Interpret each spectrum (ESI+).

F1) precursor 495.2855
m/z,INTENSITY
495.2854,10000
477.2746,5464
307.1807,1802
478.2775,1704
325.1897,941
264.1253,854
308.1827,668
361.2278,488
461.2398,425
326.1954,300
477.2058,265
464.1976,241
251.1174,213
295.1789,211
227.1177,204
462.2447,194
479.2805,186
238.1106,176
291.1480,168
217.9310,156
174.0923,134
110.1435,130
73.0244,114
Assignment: Ion formula probably C29H39N2O5+. Estimated probability 0.69. Eluted at 26.4 min.
Assigned peaks: 264.1253 C17H16N2O+•; 307.1807 C20H23N2O+ (loss of C9H16O4); 325.1897 C20H25N2O2+ (loss of C9H14O3); 361.2278 C24H29N2O+ (loss of C5H10O4); 477.2746 C29H37N2O4+ (loss of H2O); 495.2854 C29H39N2O5+ precursor
Ranked candidates: Dihydromaltophilin, CCC1CC2CC3C4CC=CC(=O)NCCC(O)C5NC(=O)C(=C(O)C=CC4CC(O)C3C2C1C)C5=O as [M+H-H2O]+ (30%); 10-epi-xanthobaccin C, CCC1CC2CC3C4CC=CC(=O)NCCCC5NC(=O)C(=C(O)C=CC4CC(=O)C3C2C1C)C5=O as [M+H]+ (6%); something else (64%)

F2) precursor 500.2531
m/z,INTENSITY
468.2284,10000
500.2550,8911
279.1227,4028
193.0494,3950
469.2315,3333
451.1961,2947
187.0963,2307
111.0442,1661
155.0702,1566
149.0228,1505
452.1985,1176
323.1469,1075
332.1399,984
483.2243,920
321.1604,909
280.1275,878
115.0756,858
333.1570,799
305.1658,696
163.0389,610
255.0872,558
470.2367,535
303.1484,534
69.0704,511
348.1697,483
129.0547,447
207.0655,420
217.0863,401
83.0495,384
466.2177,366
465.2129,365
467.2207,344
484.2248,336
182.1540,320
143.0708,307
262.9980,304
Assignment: Neutral losses: CH4O to 468.2284. Low-mass fragments fit 115.0756 C6H11O2+, 69.0704 C5H9+. Eluted at 26.3 min.

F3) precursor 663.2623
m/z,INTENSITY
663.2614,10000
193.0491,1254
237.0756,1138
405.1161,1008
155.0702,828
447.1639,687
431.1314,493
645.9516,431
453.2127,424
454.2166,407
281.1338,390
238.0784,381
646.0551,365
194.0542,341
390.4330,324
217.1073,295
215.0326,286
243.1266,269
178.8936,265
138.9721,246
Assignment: Tentative formulas, best first: C31H44NaO14+ (score 0.20, explains 75%). Eluted at 26.2 min.

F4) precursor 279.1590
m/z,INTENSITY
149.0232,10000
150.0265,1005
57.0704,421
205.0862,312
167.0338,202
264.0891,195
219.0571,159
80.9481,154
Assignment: C16H23O4+; most likely C16H22O4 as [M+H]+. No structure assigned. Class: Benzene and substituted derivatives. Estimated probability 0.99. Eluted at 26.2 min.
Assigned peaks: 57.0704 C4H9+; 149.0232 C8H5O3+ (loss of C8H18O)
Ranked candidates for C16H22O4 [M+H]+: Dibutyl phthalate, CCCCOC(=O)c1ccccc1C(=O)OCCCC (30%); Diisobutyl phthalate, CC(C)COC(=O)c1ccccc1C(=O)OCC(C)C (11%); something else (59%)

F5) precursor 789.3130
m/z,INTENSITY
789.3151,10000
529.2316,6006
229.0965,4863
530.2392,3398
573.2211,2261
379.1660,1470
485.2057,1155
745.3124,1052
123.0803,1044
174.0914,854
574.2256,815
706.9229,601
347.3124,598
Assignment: C44H45N4O10+; most likely C22H22N2O5 as [2M+H]+. No structure assigned. This ion alone may not settle the call. Estimated probability 0.81. Eluted at 26.1 min.
Assigned peaks: 123.0803 C8H11O+; 174.0914 C11H12NO+; 229.0965 C13H13N2O2+; 379.1660 C22H23N2O4+; 530.2392 C28H36NO9+; 789.3151 C44H45N4O10+ precursor

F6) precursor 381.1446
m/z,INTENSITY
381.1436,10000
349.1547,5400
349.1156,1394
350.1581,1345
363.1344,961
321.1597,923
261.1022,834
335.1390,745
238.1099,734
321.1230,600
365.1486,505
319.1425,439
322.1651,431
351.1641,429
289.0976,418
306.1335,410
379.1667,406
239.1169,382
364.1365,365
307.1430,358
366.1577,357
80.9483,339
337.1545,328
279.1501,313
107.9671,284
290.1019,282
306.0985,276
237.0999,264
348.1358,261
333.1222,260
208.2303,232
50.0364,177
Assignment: Ion formula probably C21H21N2O5+. Eluted at 26.1 min.

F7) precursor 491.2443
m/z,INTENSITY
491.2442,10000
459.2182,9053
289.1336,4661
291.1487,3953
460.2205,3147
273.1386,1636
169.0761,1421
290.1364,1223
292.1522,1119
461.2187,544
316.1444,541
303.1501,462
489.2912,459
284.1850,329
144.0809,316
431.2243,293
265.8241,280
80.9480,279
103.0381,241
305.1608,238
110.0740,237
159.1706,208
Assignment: Ion formula probably C31H31N4O2+. Estimated probability 0.77. Eluted at 26.4 min.
Assigned peaks: 169.0761 C11H9N2+; 273.1386 C19H17N2+; 289.1336 C19H17N2O+; 291.1487 C19H19N2O+; 303.1501 C20H19N2O+ (loss of C11H12N2O); 316.1444 C20H18N3O+ (loss of C11H13NO); 459.2182 C30H27N4O+ (loss of CH4O); 491.2442 C31H31N4O2+ precursor

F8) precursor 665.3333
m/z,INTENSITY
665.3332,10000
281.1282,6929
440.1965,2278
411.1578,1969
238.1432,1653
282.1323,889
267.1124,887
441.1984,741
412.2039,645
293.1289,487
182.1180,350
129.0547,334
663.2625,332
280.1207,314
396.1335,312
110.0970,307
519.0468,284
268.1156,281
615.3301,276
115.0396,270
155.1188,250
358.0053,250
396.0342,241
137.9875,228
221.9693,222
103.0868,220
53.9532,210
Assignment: C39H45N4O6+; most likely C39H44N4O6 as [M+H]+. No structure assigned. Estimated probability 0.85. Eluted at 26.1 min.
Assigned peaks: 110.0970 C7H12N+; 129.0547 C6H9O3+; 182.1180 C10H16NO2+; 238.1432 C13H20NO3+; 267.1124 C16H15N2O2+; 281.1282 C17H17N2O2+; 293.1289 C18H17N2O2+; 396.1335 C24H18N3O3+; 440.1965 C27H26N3O3+; 665.3332 C39H45N4O6+ precursor

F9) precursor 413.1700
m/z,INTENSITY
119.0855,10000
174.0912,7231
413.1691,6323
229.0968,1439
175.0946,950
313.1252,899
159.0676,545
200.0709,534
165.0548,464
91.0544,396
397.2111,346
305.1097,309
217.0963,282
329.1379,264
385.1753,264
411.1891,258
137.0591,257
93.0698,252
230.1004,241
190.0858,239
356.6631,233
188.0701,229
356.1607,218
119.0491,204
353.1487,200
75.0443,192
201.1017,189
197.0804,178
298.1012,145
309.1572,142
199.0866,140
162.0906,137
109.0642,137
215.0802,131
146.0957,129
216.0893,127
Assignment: C22H25N2O6+; most likely C22H24N2O6 as [M+H]+. No structure assigned. Estimated probability 0.83. Eluted at 26.6 min.
Assigned peaks: 119.0855 C9H11+; 165.0548 C9H9O3+; 174.0912 C11H12NO+; 200.0709 C12H10NO2+; 229.0968 C13H13N2O2+ (loss of C9H12O4); 413.1691 C22H25N2O6+ precursor

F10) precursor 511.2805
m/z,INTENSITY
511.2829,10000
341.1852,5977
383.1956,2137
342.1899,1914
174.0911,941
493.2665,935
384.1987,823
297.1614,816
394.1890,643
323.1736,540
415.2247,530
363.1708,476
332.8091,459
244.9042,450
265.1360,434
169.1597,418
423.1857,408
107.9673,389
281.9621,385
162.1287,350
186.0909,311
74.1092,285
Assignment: Low-mass fragments fit 169.1597 C11H21O+, 162.1287 C11H16N+. Eluted at 26.4 min.

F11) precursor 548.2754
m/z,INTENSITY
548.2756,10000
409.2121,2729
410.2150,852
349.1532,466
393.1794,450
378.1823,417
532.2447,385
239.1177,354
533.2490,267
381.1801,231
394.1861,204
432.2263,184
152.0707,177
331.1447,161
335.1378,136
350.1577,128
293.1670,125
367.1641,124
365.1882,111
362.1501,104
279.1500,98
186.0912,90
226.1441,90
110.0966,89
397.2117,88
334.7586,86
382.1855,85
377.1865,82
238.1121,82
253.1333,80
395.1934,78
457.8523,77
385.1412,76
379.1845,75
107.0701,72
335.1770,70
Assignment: Tentative formulas, best first: C27H44NNaO7P+ (score 0.41, explains 100%). Eluted at 26.5 min.

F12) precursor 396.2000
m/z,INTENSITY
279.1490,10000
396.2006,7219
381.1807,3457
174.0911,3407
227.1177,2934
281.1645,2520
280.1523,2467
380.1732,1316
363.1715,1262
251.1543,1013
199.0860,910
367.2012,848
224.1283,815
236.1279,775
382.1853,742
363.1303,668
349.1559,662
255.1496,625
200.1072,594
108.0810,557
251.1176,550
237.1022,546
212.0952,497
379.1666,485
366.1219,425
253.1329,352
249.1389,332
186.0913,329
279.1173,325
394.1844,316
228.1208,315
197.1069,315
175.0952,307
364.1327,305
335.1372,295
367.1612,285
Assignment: C23H27N2O4+; most likely C23H26N2O4 as [M+H]+. No structure assigned. What was isolated is the M+1 isotope of that ion. Estimated probability 0.78. Eluted at 26.3 min.

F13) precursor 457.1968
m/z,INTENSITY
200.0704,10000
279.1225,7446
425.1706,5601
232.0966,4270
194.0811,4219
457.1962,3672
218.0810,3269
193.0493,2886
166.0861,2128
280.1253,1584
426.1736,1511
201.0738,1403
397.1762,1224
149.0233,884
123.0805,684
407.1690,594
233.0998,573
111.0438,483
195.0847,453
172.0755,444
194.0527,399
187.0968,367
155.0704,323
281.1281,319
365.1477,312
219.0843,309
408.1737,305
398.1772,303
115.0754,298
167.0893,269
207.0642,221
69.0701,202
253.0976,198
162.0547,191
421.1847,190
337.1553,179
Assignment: C24H29N2O7+; most likely C24H28N2O7 as [M+H]+. No structure assigned. Estimated probability 0.84. Eluted at 26.5 min.
Assigned peaks: 111.0438 C6H7O2+; 123.0805 C8H11O+; 149.0233 C8H5O3+; 166.0861 C9H12NO2+; 172.0755 C11H10NO+; 193.0493 C10H9O4+; 194.0811 C10H12NO3+; 200.0704 C12H10NO2+; 218.0810 C12H12NO3+; 232.0966 C13H14NO3+; 279.1225 C15H19O5+ (loss of C9H10N2O2); 397.1762 C22H25N2O5+ (loss of C2H4O2); 425.1706 C23H25N2O6+ (loss of CH4O); 457.1962 C24H29N2O7+ precursor

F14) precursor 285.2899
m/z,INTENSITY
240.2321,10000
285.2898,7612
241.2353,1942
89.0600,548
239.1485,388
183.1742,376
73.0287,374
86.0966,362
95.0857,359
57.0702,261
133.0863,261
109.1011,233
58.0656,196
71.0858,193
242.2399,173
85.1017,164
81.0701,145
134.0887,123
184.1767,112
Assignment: C17H37N2O+; most likely C17H36N2O as [M+H]+. No structure assigned. Estimated probability 0.89. Eluted at 26.5 min.
Assigned peaks: 240.2321 C15H30NO+ (loss of C2H7N); 285.2898 C17H37N2O+ precursor

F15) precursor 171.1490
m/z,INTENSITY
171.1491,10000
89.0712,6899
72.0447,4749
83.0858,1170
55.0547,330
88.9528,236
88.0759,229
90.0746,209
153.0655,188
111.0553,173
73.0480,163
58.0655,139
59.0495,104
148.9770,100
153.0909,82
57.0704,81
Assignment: C9H19N2O+; most likely C9H18N2O as [M+H]+. No structure assigned. Estimated probability 0.90. Eluted at 26.6 min.
Assigned peaks: 55.0547 C4H7+ (loss of C5H12N2O); 72.0447 C3H6NO+ (loss of C6H13N); 83.0858 C6H11+ (loss of C3H8N2O); 89.0712 C3H9N2O+ (loss of C6H10); 171.1491 C9H19N2O+ precursor
Ranked candidates for C9H18N2O [M+H]+: 3-Cyclohexyl-1,1-dimethylurea, CN(C)C(=O)NC1CCCCC1 (14%); something else (86%)

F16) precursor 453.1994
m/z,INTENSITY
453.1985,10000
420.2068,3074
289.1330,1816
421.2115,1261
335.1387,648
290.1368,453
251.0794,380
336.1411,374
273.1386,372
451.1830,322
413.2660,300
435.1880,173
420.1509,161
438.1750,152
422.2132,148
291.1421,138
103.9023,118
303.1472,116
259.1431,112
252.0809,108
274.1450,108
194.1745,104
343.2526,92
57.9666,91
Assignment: Composition C23H30N2NaO6+; not identified further. This ion alone may not settle the call. Eluted at 26.5 min.

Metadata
Source: Mitragyna speciosa
MS platform: Q Exactive Plus
Material: leaf
Method: positive mode, Q Exactive Plus
Strain: red vein
Title: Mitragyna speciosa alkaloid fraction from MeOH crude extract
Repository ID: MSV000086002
